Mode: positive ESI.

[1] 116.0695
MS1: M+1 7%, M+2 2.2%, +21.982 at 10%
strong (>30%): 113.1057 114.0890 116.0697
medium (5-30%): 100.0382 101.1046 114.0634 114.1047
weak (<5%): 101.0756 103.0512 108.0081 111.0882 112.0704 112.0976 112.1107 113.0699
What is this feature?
The ion is C5H10NO2+. May be an in-source fragment. RT = 6.9 min Collision energy 7.

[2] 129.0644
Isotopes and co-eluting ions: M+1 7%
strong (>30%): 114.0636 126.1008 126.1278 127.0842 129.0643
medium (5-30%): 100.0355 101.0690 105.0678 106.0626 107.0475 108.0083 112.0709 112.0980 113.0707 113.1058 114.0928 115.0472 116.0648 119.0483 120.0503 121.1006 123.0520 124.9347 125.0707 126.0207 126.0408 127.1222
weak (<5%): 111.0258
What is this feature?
Best ion formula, uncertain: C5H9N2O2+. May be an in-source fragment. RT = 6.9 min Collision energy 8.

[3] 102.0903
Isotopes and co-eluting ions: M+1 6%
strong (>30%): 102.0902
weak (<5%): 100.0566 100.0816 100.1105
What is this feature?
Best ion formula, uncertain: C5H12NO+. RT = 7.0 min Collision energy 5.7.

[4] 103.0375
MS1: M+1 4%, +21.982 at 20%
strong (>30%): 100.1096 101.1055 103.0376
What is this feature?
Best ion formula, uncertain: C4H7O3+. May be an in-source fragment. RT = 7.0 min Collision energy 6.

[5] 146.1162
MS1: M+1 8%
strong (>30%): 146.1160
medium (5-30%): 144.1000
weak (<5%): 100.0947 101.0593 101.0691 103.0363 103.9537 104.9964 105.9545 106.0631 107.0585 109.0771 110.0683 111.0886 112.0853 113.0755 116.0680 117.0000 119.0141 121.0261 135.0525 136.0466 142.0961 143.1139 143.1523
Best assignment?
Best ion formula, uncertain: C7H16NO2+. RT = 7.0 min Collision energy 9.

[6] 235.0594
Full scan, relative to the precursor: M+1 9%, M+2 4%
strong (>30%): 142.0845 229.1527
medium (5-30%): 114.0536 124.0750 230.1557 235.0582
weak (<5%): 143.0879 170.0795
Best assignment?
Fragments with one fitting formula: 114.0536 C5H8NO2+. RT = 7.0 min Collision energy 16.

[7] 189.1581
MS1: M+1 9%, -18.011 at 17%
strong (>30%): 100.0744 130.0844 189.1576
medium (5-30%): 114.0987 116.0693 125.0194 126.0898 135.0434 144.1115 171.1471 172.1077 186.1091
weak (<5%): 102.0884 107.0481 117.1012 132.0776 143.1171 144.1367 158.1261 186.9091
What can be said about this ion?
Candidate ion formulas, none certain: C9H21N2O2+ 0.88. The first would be C9H20N2O2 as [M+H]+. Assuming C9H21N2O2+: fragments: 171.1471 C9H19N2O+, 144.1367 C8H18NO+, 130.0844 C6H12NO2+, 126.0898 C7H12NO+, 116.0693 C5H10NO2+, 100.0744 C5H10NO+. Neutral losses: C3H9N to 130.0844. RT = 7.0 min Collision energy 13.

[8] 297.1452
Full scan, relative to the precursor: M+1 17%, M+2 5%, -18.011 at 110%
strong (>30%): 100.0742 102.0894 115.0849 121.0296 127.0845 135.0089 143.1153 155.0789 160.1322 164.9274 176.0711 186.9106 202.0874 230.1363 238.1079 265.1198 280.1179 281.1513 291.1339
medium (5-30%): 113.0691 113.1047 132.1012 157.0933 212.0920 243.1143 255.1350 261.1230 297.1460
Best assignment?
Candidate ion formulas, none certain: C11H25N2O5S+ 0.23. Neutral losses: NH3 to 280.1179, CH4O to 265.1198, 2 H2O to 261.1230, 3 H2O to 243.1143. Fragments with one fitting formula: 160.1322 C8H18NO2+, 132.1012 C6H14NO2+, 115.0849 C5H11N2O+, 113.0691 C5H9N2O+. RT = 7.1 min Collision energy 21.

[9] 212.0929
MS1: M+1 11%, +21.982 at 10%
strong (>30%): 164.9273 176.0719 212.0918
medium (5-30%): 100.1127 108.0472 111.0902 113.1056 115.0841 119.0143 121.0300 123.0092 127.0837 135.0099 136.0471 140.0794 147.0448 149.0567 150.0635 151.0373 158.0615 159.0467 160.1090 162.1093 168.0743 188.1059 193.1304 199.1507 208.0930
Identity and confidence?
Neutral losses: 2 H2O to 176.0719, 3 H2O to 158.0615, C3H9NO2 to 121.0300. Fragments with one fitting formula: 111.0902 C6H11N2+. RT = 7.1 min Collision energy 14.5.

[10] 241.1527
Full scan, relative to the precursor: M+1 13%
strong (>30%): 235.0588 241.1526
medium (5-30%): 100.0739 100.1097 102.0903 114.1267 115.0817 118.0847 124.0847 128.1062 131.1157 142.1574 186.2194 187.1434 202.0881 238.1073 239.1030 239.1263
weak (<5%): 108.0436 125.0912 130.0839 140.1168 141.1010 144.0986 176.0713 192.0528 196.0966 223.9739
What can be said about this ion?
Best ion formula, uncertain: C12H21N2O3+. The call may need more than this one scan. RT = 7.1 min Collision energy 17.

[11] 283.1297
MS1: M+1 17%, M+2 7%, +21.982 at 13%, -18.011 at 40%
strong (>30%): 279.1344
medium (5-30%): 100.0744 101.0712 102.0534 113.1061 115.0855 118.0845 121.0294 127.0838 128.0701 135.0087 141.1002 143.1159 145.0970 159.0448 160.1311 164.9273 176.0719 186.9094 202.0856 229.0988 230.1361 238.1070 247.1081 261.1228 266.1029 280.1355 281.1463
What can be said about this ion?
Likely metal adduct ion. Estimated probability 0.54. RT = 7.1 min Collision energy 20.

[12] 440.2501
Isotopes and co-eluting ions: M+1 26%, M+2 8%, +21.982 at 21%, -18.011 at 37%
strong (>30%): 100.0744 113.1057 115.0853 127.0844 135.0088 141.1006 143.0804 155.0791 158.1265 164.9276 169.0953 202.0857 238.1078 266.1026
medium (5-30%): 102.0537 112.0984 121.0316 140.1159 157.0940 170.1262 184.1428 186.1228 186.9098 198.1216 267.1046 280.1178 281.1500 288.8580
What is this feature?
Fragments with one fitting formula: 158.1265 C7H16N3O+, 143.0804 C6H11N2O2+, 115.0853 C5H11N2O+, 113.1057 C6H13N2+, 102.0537 C4H8NO2+. RT = 7.1 min Collision energy 33.

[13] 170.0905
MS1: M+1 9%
strong (>30%): 116.0693 [C5H10NO2+ (loss of C2H2N2)] 124.0857 [C6H10N3+ (loss of CH2O2)] 130.0959 158.0904
medium (5-30%): 109.0748 [C6H9N2+ (loss of CH3NO2)] 112.0852 [C5H10N3+ (loss of C2H2O2)] 117.0728 157.1059 170.0906 [precursor]
weak (<5%): 115.0846 125.0877 131.0989
Annotation?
C7H12N3O2+; most likely C7H11N3O2 as [M+H]+. No structure assigned. A better scan would help confirm this. Estimated probability 0.90. RT = 7.1 min Collision energy 11.
Ranked candidates: 1-Methyl-L-histidine, Cn1cnc(CC(N)C(=O)O)c1 as [M+H]+ 7%; 3-methylhistidine, C[n+]1c[nH]cc1CC(N)C(=O)O as [M+H]+ 4%; not listed 89%

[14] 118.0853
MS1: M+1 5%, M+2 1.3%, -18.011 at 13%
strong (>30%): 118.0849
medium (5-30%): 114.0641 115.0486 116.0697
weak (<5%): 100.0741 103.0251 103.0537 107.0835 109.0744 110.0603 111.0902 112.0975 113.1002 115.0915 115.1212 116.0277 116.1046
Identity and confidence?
The ion is C5H12NO2+. RT = 7.1 min Collision energy 7.

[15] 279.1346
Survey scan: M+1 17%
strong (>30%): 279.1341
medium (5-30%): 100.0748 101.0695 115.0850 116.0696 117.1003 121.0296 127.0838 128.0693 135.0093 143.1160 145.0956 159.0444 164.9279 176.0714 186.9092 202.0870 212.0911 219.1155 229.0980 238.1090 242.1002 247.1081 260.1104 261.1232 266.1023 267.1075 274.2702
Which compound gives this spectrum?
Candidate ion formulas, none certain: C11H23N2O4S+ 0.10. Neutral losses: H2O to 261.1232, CH4O to 247.1081. Fragments with one fitting formula: 145.0956 C6H13N2O2+, 116.0696 C5H10NO2+, 115.0850 C5H11N2O+, 101.0695 C4H9N2O+. RT = 7.1 min Collision energy 20.

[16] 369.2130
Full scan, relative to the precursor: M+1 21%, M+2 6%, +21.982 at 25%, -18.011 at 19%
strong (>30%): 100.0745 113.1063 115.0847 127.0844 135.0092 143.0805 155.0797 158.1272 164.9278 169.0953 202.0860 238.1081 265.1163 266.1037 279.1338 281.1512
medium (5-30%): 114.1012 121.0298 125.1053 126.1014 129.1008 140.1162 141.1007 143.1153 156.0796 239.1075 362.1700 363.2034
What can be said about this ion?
Fragments with one fitting formula: 158.1272 C7H16N3O+, 156.0796 C11H10N+, 140.1162 C7H14N3+, 126.1014 C6H12N3+, 114.1012 C5H12N3+, 113.1063 C6H13N2+. RT = 7.1 min Collision energy 27.

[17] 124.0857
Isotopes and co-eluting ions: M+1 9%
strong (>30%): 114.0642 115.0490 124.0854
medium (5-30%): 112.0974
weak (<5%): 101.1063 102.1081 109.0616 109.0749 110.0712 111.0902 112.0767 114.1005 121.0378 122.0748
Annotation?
The ion is C6H10N3+. May be an in-source fragment. RT = 7.1 min Collision energy 7.

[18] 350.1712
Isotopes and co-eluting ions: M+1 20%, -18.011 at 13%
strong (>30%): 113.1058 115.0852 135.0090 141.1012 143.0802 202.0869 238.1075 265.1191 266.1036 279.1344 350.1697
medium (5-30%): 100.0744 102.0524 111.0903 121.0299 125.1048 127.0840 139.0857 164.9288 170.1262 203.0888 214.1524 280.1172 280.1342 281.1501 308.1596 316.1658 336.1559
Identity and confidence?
Candidate ion formulas, none certain: C14H28N3O5S+ 0.12. Neutral losses: C2H2O to 308.1596. Fragments with one fitting formula: 143.0802 C6H11N2O2+, 141.1012 C7H13N2O+, 139.0857 C7H11N2O+, 115.0852 C5H11N2O+, 113.1058 C6H13N2+, 111.0903 C6H11N2+. RT = 7.1 min Collision energy 26.

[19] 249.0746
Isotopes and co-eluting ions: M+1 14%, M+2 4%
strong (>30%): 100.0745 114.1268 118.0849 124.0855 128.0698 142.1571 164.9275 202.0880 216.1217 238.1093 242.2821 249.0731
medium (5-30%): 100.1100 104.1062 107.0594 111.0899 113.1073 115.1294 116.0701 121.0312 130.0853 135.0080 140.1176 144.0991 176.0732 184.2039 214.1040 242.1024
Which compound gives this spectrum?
Fragments with one fitting formula: 130.0853 C6H12NO2+, 128.0698 C6H10NO2+, 124.0855 C6H10N3+, 118.0849 C5H12NO2+, 116.0701 C5H10NO2+, 113.1073 C6H13N2+, 111.0899 C6H11N2+, 107.0594 C6H7N2+, 104.1062 C5H14NO+. Often a marker: 104.1062 (choline); isomers are possible. RT = 7.2 min Collision energy 17.

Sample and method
Organism or sample type: Homo sapiens
Acquired on: Agilent 6550 QTOF
Clinical group: unexplained infertility
Method: HILIC positive mode
Material: follicular fluid
Sample: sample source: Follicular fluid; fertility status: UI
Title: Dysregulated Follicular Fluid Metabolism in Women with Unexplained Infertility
